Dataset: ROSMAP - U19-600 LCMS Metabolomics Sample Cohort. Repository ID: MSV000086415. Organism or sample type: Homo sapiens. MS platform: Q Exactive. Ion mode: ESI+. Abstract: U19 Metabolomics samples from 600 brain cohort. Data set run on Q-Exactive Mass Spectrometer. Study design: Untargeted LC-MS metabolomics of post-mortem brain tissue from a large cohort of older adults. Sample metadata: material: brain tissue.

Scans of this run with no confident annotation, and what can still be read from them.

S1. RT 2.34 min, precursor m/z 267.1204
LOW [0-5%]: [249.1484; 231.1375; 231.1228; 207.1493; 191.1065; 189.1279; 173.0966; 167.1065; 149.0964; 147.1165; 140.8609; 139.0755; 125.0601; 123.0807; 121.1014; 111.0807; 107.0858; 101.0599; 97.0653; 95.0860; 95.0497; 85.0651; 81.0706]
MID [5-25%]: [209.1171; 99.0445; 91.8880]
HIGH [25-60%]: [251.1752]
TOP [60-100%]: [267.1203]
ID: C12H20NaO5+; most likely C12H20O5 as [M+Na]+. No structure assigned. A better scan would help confirm this. Confidence 0.70.

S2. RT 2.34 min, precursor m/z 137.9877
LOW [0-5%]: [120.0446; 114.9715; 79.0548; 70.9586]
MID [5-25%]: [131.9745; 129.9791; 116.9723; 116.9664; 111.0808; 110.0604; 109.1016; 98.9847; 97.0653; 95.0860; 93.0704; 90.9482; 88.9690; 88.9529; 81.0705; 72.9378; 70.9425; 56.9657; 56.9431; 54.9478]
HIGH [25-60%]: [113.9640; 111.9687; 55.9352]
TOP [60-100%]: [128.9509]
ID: Likely inorganic or metal-containing ion. Confidence 0.80.

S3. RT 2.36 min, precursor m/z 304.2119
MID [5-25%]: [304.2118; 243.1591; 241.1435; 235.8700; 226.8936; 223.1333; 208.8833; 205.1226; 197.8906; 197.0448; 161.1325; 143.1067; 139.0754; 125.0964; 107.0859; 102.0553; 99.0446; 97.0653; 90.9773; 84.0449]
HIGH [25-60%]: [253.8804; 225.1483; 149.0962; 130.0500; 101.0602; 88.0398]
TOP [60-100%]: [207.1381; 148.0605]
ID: Assigned ions: 207.1381 C13H19O2+, 149.0962 C10H13O+, 148.0605 C5H10NO4+, 130.0500 C5H8NO3+, 101.0602 C5H9O2+, 88.0398 C3H6NO2+. Best ion formula, uncertain: C15H30NO5+. Confidence 0.52.

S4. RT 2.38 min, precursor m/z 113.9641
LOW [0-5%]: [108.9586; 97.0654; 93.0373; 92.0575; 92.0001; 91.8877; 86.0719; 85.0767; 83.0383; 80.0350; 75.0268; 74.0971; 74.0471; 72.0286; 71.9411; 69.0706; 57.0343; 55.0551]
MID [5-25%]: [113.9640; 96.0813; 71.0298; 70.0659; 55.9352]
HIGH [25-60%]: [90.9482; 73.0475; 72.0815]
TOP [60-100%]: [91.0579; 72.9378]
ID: Likely iron adduct ion: FeC2H4NO+. Confidence 0.97.

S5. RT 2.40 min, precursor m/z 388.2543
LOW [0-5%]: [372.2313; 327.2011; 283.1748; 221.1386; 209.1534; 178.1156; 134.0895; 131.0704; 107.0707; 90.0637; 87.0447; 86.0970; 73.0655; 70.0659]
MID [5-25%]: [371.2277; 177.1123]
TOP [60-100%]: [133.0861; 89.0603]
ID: Losses from the precursor: NH3 to 371.2277. Likely Octaethylene glycol, OCCOCCOCCOCCOCCOCCOCCOCCO (C16H34O9, [M+NH4]+). Class: Organooxygen compounds. Confidence 0.90.
Candidates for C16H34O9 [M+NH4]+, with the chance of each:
- Octaethylene glycol, OCCOCCOCCOCCOCCOCCOCCOCCO, p=0.90
- not listed, p=0.10

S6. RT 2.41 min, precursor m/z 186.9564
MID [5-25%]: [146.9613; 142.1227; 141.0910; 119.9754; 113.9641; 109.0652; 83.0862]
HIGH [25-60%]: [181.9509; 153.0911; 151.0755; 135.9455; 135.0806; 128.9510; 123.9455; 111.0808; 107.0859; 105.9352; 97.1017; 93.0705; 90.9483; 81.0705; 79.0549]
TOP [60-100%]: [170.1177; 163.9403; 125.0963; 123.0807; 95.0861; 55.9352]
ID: Likely iron adduct ion: FeC4H5NO4+. Confidence 0.88.

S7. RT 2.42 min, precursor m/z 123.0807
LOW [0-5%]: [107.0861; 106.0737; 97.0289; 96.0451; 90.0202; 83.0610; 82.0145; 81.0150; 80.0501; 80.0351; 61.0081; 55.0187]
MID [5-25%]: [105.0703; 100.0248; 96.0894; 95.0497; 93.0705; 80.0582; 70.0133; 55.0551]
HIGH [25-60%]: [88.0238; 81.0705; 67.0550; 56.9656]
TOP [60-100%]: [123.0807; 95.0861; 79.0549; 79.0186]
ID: Losses from the precursor: H2O to 105.0703, CO to 95.0861, C2H4 to 95.0497, C2H2O to 81.0705. C8H11O+; most likely C8H10O as [M+H]+. No structure assigned. Confidence 0.86.

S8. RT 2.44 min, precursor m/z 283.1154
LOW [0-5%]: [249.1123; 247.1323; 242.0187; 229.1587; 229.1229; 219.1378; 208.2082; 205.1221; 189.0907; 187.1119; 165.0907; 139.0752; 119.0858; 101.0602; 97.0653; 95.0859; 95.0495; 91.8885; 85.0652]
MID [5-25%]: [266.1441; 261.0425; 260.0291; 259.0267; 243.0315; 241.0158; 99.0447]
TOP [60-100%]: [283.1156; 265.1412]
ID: Best ion formula, uncertain: C12H20NaO6+. This ion alone may not settle the call.

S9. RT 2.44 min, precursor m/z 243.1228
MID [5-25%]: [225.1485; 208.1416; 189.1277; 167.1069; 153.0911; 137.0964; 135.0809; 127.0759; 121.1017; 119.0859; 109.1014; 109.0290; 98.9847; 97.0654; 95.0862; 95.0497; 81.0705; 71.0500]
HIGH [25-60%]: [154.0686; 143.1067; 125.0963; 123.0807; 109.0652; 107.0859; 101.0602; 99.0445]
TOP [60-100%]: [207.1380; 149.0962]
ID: Losses from the precursor: C6H10O4 to 97.0654, C6H10O5 to 81.0705. C12H19O5+; most likely C12H18O5 as [M+H]+. No structure assigned. Confidence 0.84.

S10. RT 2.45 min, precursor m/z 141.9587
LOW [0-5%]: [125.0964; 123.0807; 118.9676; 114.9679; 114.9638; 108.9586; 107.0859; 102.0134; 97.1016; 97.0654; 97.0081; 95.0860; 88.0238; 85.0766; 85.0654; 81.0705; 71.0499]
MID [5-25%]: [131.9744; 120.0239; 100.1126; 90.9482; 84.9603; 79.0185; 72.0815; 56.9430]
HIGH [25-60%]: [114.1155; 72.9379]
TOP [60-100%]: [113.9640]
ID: Likely inorganic or metal-containing ion. Confidence 0.80.

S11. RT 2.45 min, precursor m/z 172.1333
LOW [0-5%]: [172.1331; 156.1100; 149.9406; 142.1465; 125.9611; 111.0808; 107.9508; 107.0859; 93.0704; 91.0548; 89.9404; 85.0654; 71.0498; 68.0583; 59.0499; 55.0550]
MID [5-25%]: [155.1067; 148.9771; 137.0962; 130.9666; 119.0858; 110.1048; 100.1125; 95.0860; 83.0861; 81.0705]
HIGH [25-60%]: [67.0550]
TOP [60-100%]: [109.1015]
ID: Losses from the precursor: NH3 to 155.1067. C9H18NO2+; most likely C9H14O2 as [M+NH4]+. No structure assigned. Confidence 0.88.

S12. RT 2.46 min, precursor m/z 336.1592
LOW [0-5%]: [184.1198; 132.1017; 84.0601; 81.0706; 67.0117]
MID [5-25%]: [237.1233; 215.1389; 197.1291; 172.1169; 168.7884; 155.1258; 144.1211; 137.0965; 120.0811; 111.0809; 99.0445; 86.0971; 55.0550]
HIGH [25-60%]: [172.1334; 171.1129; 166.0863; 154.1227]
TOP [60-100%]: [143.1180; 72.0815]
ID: Best ion formula, uncertain: C13H26N3O5S+. The call may need more than this one scan. Confidence 0.59.

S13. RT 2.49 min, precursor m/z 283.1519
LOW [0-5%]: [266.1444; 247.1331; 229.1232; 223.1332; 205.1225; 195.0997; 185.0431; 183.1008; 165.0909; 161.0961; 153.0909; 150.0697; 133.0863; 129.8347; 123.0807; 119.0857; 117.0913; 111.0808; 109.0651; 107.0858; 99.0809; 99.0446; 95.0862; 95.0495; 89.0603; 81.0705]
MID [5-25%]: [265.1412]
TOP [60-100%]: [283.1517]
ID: Losses from the precursor: H2O to 265.1412. C13H24NaO5+; most likely C13H24O5 as [M+Na]+. No structure assigned. A better scan would help confirm this. Confidence 0.78.

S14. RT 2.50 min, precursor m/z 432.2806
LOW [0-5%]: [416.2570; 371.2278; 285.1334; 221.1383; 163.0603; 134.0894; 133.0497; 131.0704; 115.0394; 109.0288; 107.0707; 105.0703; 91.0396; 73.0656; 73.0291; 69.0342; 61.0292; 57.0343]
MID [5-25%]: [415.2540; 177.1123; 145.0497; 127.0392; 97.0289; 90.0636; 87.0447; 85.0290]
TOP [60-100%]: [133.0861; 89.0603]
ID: Assigned ions: 145.0497 C6H9O4+, 133.0861 C6H13O3+, 89.0603 C4H9O2+, 85.0290 C4H5O2+. [M+NH4]+ of C18H38O10; best candidate, uncertain: Nonaethylene glycol, OCCOCCOCCOCCOCCOCCOCCOCCOCCO. Confidence 0.68.
Candidates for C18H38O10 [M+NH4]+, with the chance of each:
- Nonaethylene glycol, OCCOCCOCCOCCOCCOCCOCCOCCOCCO, p=0.68
- not listed, p=0.32

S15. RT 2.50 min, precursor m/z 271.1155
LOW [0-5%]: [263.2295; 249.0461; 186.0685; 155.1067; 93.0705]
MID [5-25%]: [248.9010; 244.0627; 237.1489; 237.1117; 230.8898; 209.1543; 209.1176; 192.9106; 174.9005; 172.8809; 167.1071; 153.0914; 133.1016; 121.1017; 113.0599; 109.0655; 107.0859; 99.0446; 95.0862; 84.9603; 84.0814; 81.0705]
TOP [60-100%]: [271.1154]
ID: Fragments with one fitting formula: 133.1016 C10H13+, 121.1017 C9H13+, 113.0599 C6H9O2+, 109.0655 C7H9O+, 107.0859 C8H11+, 99.0446 C5H7O2+, 95.0862 C7H11+, 84.0814 C5H10N+.

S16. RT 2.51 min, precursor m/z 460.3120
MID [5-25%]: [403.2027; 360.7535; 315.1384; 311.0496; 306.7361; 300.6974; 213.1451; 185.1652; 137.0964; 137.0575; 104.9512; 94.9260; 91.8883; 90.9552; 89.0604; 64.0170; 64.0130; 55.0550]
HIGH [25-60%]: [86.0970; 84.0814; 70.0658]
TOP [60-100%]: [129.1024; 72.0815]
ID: Fragments with one fitting formula: 137.0964 C9H13O+, 129.1024 C6H13N2O+, 86.0970 C5H12N+, 84.0814 C5H10N+.

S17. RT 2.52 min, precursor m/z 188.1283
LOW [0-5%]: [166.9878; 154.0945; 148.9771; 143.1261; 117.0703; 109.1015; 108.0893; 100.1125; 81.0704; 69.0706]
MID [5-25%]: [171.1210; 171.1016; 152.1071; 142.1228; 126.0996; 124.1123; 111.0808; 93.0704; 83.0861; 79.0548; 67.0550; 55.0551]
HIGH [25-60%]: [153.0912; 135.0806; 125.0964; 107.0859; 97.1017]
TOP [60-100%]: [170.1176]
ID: Losses from the precursor: H2O to 170.1176, H2O + NH3 to 153.0912, CH2O2 to 142.1228, CH2O2 + H2O to 124.1123. Fragments: 170.1176 C9H16NO2+, 153.0912 C9H13O2+, 135.0806 C9H11O+, 125.0964 C8H13O+, 107.0859 C8H11+, 97.1017 C7H13+. [M+H]+ of C9H17NO3; best candidate, uncertain: 9-amino-9-oxononanoic acid, NC(=O)CCCCCCCC(=O)O. Class: Fatty Acyls. Confidence 0.52.
Candidates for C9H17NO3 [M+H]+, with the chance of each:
- 9-amino-9-oxononanoic acid, NC(=O)CCCCCCCC(=O)O, p=0.52
- 8-amino-7-oxononanoic acid, CC(N)C(=O)CCCCCC(=O)O, p=0.07
- 8-amino-2-methyl-8-oxooctanoic acid, CC(CCCCCC(N)=O)C(=O)O, p=0.05
- not listed, p=0.36

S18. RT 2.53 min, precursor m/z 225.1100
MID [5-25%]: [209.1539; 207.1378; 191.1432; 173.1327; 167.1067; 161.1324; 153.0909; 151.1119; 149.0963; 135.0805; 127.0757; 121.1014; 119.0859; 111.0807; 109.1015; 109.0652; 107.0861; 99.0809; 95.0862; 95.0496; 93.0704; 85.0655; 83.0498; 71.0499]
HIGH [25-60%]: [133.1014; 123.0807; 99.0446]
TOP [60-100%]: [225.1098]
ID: C10H18NaO4+; most likely C10H18O4 as [M+Na]+. No structure assigned. This ion alone may not settle the call. Confidence 0.74.

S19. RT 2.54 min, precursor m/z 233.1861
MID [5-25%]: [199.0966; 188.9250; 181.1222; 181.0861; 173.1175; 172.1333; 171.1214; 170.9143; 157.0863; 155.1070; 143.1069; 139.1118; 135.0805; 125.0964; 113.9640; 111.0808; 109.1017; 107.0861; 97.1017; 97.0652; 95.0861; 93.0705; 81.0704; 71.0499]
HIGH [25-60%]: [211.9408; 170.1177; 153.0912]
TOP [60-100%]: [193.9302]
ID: Best ion formula, uncertain: C11H25N2O3+. This ion alone may not settle the call. Some main peaks are unassigned, so the spectrum may be mixed.
